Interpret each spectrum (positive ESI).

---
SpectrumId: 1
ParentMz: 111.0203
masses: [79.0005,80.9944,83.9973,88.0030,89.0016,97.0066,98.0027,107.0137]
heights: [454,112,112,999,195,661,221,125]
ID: Best ion formula, uncertain: C2H8O3P+. A better scan would help confirm this. Some main peaks are unassigned, so the spectrum may be mixed. Elutes at 8.6 min.

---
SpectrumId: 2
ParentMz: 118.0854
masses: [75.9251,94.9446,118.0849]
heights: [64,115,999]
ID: Best ion formula, uncertain: C5H12NO2+. A better scan would help confirm this. Elutes at 8.0 min.

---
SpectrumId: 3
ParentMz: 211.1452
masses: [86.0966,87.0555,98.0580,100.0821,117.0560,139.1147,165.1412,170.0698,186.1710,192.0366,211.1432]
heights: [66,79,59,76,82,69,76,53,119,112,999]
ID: Composition C11H19N2O2+; not identified further. A better scan would help confirm this. Elutes at 8.2 min.

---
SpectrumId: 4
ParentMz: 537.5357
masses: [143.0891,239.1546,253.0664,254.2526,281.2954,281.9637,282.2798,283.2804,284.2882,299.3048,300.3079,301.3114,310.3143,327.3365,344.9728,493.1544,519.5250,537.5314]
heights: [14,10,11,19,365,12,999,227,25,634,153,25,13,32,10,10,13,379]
assignment: [null,null,null,null,"C18H37N2+",null,"C18H36NO+",null,null,"C18H39N2O+",null,null,null,null,null,null,null,"C34H69N2O2+ (precursor)"]
ID: [M+H]+ of C34H68N2O2; a weak lead is N-[2-(hexadecanoylamino)ethyl]hexadecanamide, CCCCCCCCCCCCCCCC(=O)NCCNC(=O)CCCCCCCCCCCCCCC or something close to it. (p = 0.68). Elutes at 7.5 min.
Possible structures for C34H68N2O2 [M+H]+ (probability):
N-[2-(hexadecanoylamino)ethyl]hexadecanamide, CCCCCCCCCCCCCCCC(=O)NCCNC(=O)CCCCCCCCCCCCCCC, p=68%
other, p=32%

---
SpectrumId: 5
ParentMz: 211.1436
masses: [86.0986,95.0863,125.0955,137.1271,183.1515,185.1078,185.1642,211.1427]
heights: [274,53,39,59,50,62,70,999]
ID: Likely formula C11H18N2O2 ([M+H]+, ion C11H19N2O2+). Elutes at 8.2 min.

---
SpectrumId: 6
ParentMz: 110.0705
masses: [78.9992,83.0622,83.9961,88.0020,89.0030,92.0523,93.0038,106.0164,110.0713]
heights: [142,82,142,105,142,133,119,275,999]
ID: Best ion formula, uncertain: C5H8N3+. A better scan would help confirm this. Elutes at 9.2 min.

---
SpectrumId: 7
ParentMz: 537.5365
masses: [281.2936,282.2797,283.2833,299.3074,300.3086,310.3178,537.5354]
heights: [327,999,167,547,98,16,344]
assignment: ["C18H37N2+","C18H36NO+",null,null,null,null,"C34H69N2O2+ (precursor)"]
ID: [M+H]+ of C34H68N2O2; a weak lead is N-[2-(hexadecanoylamino)ethyl]hexadecanamide, CCCCCCCCCCCCCCCC(=O)NCCNC(=O)CCCCCCCCCCCCCCC or something close to it. A better scan would help confirm this. (p = 0.63). Elutes at 7.5 min.
Possible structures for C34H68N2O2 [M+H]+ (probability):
N-[2-(hexadecanoylamino)ethyl]hexadecanamide, CCCCCCCCCCCCCCCC(=O)NCCNC(=O)CCCCCCCCCCCCCCC, p=63%
other, p=37%

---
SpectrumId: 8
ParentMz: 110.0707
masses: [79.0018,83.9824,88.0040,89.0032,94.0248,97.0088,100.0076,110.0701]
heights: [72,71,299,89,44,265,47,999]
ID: Best ion formula, uncertain: C5H8N3+. A better scan would help confirm this. Elutes at 9.0 min.

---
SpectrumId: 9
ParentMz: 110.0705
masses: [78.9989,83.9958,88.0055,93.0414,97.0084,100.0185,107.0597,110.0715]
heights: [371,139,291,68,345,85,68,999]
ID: Likely formula C5H7N3 ([M+H]+, ion C5H8N3+). Elutes at 8.7 min.

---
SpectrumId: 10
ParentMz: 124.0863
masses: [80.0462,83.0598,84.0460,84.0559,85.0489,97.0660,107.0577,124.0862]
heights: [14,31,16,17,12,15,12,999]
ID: Composition C6H10N3+; not identified further. Elutes at 8.2 min.

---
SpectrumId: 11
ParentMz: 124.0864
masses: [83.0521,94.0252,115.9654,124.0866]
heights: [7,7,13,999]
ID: Best ion formula, uncertain: C6H10N3+. Elutes at 8.5 min.

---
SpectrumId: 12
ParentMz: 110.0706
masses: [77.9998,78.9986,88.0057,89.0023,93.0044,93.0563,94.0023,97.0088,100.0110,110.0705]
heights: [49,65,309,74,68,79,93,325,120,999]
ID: Composition C5H8N3+; not identified further. A better scan would help confirm this. Elutes at 8.9 min.

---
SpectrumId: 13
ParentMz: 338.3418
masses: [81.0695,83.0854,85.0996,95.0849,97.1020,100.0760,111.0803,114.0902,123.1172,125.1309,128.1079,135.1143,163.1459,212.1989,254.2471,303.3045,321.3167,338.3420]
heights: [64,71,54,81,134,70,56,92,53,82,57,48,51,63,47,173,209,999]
assignment: ["C6H9+","C6H11+",null,"C7H11+","C7H13+","C5H10NO+","C7H11O+","C6H12NO+","C9H15+","C9H17+",null,null,null,"C13H26NO+ loss of C9H18","C16H32NO+ loss of C6H12","C22H39+ loss of H2O + NH3","C22H41O+ loss of NH3","C22H44NO+ (precursor)"]
ID: Tentatively the lipid FA 22:1 amide (C22H43NO, [M+H]+). (p = 0.50). Elutes at 7.8 min.

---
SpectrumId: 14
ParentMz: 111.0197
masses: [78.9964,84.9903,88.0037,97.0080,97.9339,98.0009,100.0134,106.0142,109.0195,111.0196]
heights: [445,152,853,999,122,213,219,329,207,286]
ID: Best ion formula, uncertain: C2H8O3P+. A better scan would help confirm this. Some main peaks are unassigned, so the spectrum may be mixed. Elutes at 8.7 min.

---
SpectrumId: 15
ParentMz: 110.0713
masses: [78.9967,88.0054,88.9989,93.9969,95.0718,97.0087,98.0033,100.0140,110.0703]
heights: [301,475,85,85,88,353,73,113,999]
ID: Likely formula C5H7N3 ([M+H]+, ion C5H8N3+). Elutes at 9.0 min.

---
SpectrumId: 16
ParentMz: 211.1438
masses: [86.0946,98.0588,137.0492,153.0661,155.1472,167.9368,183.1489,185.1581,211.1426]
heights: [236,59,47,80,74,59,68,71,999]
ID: Likely formula C11H18N2O2 ([M+H]+, ion C11H19N2O2+). Elutes at 6.6 min.

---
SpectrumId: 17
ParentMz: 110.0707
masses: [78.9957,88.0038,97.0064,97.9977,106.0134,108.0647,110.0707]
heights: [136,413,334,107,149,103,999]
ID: Likely formula C5H7N3 ([M+H]+, ion C5H8N3+). Elutes at 9.2 min.

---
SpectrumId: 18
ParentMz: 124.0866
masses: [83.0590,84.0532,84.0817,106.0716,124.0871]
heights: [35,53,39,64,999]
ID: Composition C6H10N3+; not identified further. Elutes at 7.9 min.

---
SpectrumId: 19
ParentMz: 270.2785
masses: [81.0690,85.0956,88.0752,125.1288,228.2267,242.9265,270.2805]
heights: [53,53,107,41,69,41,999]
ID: Best ion formula, uncertain: C17H36NO+. Elutes at 6.4 min.

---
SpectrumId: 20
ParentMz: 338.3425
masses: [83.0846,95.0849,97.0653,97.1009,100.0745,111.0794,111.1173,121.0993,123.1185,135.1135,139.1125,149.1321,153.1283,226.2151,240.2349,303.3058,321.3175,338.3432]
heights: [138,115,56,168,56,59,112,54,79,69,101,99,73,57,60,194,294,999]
assignment: ["C6H11+","C7H11+","C6H9O+","C7H13+","C5H10NO+","C7H11O+","C8H15+",null,null,null,"C9H15O+ loss of C13H29N","C11H17+ loss of C11H27NO",null,"C14H28NO+ loss of C8H16",null,"C22H39+ loss of H2O + NH3",null,"C22H44NO+ (precursor)"]
ID: Composition C22H44NO+; not identified further. Class: Fatty Acyls. (p = 1.00). Elutes at 7.8 min.

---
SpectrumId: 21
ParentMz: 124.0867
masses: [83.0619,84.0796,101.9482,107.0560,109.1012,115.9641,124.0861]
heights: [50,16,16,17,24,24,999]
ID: Composition C6H10N3+; not identified further. Elutes at 7.9 min.

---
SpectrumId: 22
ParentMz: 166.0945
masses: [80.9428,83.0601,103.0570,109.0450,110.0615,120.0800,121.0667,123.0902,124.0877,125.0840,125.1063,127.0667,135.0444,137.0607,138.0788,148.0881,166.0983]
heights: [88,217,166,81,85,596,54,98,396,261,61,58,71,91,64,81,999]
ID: Likely formula C8H11N3O ([M+H]+, ion C8H12N3O+). Elutes at 9.0 min.

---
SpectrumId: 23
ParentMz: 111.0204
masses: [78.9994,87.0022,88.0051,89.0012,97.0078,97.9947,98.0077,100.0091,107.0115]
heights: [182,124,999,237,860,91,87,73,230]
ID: Best ion formula, uncertain: C2H8O3P+. A better scan would help confirm this. Some main peaks are unassigned, so the spectrum may be mixed. Elutes at 8.7 min.

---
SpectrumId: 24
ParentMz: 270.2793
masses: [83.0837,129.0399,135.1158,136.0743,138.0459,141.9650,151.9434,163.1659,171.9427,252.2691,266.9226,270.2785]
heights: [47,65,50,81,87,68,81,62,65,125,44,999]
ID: Best ion formula, uncertain: C17H36NO+. Elutes at 7.4 min.

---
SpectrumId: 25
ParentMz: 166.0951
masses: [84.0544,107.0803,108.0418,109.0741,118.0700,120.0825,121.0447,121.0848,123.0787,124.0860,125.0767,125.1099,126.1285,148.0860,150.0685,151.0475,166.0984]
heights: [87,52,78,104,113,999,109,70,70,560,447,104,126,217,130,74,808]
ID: Small ions: 107.0803 C3H11N2O2+, 84.0544 C3H6N3+. Elutes at 8.9 min.

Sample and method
Species named by the depositors: Homo sapiens
Acquired on: maXis
Study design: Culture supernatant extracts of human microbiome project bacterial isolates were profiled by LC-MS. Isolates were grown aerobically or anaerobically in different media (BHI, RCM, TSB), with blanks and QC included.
Run details: setting: aerobic; strain: Staphylococcus lugdunensis M23590; material: culture supernatant; extract: SPE, 100% methanol elution; medium: reinforced clostridial medium; method: C18 reverse phase, positive ESI, maXis Impact HD
Study: HMP cultures full set
Keywords: bacteria, cultures, gut
Accession: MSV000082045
